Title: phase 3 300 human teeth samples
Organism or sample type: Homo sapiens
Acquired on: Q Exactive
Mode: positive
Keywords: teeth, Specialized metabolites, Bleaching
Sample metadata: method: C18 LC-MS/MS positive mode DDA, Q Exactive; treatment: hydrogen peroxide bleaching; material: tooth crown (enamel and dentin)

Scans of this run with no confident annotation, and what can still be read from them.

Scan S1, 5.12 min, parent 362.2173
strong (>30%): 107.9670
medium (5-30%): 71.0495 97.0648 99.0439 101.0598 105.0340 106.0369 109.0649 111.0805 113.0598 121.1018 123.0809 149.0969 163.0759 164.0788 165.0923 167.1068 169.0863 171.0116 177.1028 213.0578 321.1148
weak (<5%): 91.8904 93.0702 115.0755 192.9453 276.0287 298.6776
Ion formula C17H32NO7+; adduct and structure open. A better scan would help confirm this. Much of the strong signal is not assigned to this ion.

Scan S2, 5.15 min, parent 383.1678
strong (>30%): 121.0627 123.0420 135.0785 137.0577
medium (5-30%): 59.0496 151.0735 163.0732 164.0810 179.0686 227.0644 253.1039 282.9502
Likely formula C17H28O8 ([M+Na]+, ion C17H28NaO8+). A better scan would help confirm this. (p = 0.82).
Peak formulas, by exact mass: 179.0686 C8H12NaO3+; 163.0732 C8H12NaO2+; 151.0735 C7H12NaO2+; 137.0577 C6H10NaO2+; 135.0785 C7H12NaO+; 123.0420 C5H8NaO2+; 121.0627 C6H10NaO+; 59.0496 C3H7O+

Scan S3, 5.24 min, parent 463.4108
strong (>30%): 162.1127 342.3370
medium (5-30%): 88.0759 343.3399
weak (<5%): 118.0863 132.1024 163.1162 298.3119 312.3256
Tentative formulas, best first: C25H55N2O5+ (84% of fragment height). Assuming C25H55N2O5+: fragment formulas: 342.3370 C21H44NO2+, 312.3256 C20H42NO+, 298.3119 C19H40NO+, 162.1127 C7H16NO3+, 118.0863 C5H12NO2+, 88.0759 C4H10NO+.
